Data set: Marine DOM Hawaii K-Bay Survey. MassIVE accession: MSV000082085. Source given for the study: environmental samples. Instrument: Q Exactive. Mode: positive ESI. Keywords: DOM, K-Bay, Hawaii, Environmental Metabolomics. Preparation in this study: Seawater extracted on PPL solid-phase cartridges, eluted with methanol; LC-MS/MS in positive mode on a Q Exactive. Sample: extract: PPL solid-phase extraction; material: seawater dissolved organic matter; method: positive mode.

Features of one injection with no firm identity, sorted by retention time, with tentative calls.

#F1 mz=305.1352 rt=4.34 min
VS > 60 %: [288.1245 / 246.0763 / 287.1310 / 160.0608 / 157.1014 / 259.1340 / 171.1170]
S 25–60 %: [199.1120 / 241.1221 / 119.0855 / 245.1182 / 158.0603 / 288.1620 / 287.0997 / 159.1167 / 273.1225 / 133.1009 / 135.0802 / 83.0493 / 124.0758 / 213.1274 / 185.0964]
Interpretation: Small ions: 159.1167 C12H15+, 133.1009 C10H13+, 119.0855 C9H11+.

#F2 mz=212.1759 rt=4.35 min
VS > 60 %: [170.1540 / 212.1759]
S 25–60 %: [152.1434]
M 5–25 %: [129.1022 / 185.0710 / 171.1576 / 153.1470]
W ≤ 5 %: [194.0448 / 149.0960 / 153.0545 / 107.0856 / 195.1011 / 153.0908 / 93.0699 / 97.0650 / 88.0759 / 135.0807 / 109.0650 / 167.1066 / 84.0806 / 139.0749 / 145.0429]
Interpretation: Small ions: 152.1434 C10H18N+.

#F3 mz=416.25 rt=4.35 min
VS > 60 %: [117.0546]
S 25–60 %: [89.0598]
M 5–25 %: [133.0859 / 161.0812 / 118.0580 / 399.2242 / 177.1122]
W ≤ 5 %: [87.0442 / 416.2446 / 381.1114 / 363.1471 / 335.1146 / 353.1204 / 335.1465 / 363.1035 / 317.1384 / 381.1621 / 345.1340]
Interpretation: Small ions: 117.0546 C5H9O3+, 89.0598 C4H9O2+.

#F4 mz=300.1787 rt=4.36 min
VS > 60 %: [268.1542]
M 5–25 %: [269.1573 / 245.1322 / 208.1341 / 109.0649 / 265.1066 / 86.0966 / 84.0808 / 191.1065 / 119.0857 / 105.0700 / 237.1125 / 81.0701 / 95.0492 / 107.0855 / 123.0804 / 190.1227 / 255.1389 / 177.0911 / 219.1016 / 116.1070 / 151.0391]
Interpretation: Small ions: 119.0857 C9H11+, 107.0855 C8H11+, 105.0700 C8H9+, 86.0966 C5H12N+, 84.0808 C5H10N+, 81.0701 C6H9+.

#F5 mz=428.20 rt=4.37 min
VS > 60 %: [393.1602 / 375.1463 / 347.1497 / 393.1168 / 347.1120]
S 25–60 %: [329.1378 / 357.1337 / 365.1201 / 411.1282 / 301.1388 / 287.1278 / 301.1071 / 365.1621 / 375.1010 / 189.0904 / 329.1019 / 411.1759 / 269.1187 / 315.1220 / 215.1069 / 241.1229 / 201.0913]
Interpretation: No confident match or formula.

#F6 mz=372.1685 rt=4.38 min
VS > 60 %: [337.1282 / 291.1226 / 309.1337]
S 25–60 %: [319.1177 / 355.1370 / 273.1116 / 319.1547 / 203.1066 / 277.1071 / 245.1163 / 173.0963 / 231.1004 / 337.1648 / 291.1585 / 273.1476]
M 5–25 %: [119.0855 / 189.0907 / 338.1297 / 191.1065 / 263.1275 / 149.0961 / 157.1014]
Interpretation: Small ions: 157.1014 C12H13+, 119.0855 C9H11+.

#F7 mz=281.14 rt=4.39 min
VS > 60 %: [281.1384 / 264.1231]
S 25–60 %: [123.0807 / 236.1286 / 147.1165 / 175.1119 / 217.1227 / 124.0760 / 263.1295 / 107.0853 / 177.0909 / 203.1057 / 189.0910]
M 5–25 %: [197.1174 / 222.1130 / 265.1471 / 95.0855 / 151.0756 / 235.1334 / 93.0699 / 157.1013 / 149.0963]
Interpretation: Reads as calcium adduct ion (CaC12H23N3O2+).

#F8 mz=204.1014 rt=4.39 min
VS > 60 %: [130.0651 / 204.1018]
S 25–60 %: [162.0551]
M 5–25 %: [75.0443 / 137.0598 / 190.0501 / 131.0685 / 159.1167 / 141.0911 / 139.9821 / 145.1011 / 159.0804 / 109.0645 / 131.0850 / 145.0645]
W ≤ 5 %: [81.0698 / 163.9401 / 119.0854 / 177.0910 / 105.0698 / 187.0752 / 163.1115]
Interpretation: Small ions: 145.1011 C11H13+, 131.0850 C10H11+, 130.0651 C9H8N+, 75.0443 C3H7O2+.

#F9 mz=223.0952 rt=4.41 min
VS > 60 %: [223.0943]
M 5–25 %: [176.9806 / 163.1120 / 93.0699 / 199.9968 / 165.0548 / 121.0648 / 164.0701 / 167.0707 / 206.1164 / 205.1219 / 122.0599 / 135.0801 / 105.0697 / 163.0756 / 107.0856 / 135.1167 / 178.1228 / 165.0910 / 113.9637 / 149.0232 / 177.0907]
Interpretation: Small ions: 135.1167 C10H15+, 107.0856 C8H11+, 105.0697 C8H9+, 93.0699 C7H9+.

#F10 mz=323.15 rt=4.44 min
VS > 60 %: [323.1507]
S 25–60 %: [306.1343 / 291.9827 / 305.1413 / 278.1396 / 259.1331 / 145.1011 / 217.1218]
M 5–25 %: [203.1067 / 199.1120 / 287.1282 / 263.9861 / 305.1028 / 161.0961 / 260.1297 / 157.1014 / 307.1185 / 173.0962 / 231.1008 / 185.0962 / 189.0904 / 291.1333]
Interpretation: Reads as calcium adduct ion (CaC14H28O4Na+).

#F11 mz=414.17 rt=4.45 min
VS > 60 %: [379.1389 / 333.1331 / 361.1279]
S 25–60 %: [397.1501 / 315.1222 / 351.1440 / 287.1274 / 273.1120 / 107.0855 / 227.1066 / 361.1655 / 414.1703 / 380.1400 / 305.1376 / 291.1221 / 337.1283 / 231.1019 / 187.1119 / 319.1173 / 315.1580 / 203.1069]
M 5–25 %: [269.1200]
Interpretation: Likely metal adduct ion.

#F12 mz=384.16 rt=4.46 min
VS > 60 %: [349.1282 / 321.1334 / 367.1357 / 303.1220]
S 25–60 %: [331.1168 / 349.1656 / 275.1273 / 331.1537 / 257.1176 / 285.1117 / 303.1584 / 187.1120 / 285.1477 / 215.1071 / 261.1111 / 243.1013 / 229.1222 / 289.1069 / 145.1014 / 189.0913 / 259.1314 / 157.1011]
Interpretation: Reads as calcium adduct ion (CaC13H32N2O6S+). This scan alone may not settle the call.

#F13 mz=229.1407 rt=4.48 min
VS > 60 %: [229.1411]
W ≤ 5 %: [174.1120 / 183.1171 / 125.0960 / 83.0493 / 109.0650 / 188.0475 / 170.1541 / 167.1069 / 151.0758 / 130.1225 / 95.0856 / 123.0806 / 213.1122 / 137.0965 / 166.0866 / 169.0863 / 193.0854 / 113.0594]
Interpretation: Unassigned.

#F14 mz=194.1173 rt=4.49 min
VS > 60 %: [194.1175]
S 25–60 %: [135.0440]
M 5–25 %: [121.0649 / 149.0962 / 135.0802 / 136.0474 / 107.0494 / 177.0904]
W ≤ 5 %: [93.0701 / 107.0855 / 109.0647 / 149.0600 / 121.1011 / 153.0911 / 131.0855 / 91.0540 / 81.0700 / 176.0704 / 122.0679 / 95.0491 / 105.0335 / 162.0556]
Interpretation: Small ions: 121.1011 C9H13+, 107.0855 C8H11+, 93.0701 C7H9+.

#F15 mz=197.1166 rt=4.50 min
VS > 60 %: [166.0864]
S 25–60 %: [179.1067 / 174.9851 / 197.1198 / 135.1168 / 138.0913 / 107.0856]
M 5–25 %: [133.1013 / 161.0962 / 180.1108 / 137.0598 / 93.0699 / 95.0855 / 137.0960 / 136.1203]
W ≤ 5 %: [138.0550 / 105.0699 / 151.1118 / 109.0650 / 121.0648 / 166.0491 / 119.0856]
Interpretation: Small ions: 135.1168 C10H15+, 133.1013 C10H13+, 107.0856 C8H11+, 95.0855 C7H11+, 93.0699 C7H9+.

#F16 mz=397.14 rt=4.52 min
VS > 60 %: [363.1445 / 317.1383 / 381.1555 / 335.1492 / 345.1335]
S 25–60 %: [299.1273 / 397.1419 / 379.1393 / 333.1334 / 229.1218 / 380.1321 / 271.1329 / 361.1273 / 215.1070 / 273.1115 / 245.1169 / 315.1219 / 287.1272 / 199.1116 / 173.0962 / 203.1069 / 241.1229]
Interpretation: Likely metal adduct ion.

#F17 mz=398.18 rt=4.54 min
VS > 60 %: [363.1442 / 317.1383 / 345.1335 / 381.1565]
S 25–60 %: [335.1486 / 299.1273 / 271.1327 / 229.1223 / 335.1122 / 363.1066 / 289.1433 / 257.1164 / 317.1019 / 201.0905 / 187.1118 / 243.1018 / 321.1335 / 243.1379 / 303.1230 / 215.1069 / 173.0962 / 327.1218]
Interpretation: No confident match or formula.

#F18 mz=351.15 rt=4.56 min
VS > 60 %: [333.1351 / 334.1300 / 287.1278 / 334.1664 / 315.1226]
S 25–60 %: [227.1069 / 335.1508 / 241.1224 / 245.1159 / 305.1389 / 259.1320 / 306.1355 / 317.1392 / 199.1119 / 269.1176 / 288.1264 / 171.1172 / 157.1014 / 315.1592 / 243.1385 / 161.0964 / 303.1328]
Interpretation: Likely metal adduct ion.

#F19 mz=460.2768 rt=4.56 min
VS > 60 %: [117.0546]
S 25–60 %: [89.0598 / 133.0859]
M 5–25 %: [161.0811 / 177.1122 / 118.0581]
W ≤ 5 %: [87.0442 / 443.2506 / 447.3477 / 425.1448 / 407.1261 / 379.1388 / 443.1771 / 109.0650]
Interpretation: Small ions: 117.0546 C5H9O3+, 89.0598 C4H9O2+.

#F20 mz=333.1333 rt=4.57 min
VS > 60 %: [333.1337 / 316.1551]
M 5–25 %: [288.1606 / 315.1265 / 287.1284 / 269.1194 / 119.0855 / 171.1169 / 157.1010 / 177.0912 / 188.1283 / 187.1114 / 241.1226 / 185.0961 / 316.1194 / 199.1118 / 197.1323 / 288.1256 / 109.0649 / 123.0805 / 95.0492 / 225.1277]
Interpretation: Small ions: 171.1169 C13H15+, 157.1010 C12H13+, 119.0855 C9H11+.

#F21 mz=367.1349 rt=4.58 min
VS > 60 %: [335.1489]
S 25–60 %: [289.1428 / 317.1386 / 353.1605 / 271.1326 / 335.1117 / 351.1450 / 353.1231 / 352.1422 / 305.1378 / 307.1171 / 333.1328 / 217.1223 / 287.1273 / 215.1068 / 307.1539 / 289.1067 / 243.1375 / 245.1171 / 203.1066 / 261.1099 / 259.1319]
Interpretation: No confident match or formula.

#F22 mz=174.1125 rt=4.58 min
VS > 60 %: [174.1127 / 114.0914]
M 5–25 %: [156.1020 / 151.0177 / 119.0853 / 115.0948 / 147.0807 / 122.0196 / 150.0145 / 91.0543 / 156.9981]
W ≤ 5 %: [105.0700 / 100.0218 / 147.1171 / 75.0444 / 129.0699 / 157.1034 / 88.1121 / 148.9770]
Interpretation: No annotation.
